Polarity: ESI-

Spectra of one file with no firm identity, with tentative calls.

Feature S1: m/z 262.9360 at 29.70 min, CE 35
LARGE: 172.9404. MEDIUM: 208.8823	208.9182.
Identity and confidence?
Reads as inorganic or metal-containing ion. Estimated probability 0.80.

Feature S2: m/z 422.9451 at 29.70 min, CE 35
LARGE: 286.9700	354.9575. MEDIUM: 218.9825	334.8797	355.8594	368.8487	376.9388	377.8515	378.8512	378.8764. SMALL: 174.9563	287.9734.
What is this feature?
Reads as inorganic or metal-containing ion. Estimated probability 0.80.

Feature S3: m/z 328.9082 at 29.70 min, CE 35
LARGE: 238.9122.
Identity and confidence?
Reads as inorganic or metal-containing ion. Estimated probability 0.80.

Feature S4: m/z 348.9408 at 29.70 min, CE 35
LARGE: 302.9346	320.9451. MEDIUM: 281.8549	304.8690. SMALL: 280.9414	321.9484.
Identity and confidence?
Reads as inorganic or metal-containing ion. Estimated probability 0.80.

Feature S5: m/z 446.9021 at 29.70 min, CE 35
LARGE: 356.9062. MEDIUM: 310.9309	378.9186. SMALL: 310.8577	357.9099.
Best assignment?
Reads as inorganic or metal-containing ion. Estimated probability 0.65.

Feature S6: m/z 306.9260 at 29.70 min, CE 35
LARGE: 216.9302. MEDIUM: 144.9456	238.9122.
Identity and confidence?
Best ion formula, uncertain: C9H5BrFO6-. Estimated probability 0.54.
Candidates for C8H4BrFO4 [M+HCOO]-, with the chance of each: 2-bromo-5-fluoroterephthalic acid, O=C(O)c1cc(Br)c(C(=O)O)cc1F 14% | not listed 86%
Assigned peaks: 216.9302: C7H3BrFO2- loss of C2H2O4

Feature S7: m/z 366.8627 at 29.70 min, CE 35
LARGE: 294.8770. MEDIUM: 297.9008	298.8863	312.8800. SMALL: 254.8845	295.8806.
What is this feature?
Reads as inorganic or metal-containing ion. Estimated probability 0.80.

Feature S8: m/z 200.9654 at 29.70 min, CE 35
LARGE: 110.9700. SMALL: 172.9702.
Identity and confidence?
Reads as inorganic or metal-containing ion. Estimated probability 0.80.

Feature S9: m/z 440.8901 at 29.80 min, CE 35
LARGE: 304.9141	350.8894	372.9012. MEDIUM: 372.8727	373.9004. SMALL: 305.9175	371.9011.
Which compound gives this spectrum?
Reads as inorganic or metal-containing ion. Estimated probability 0.80.

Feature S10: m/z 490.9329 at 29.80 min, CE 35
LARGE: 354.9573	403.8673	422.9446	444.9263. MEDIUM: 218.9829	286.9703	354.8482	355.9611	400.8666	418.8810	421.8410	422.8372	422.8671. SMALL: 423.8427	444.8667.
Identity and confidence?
Reads as inorganic or metal-containing ion. Estimated probability 0.80.
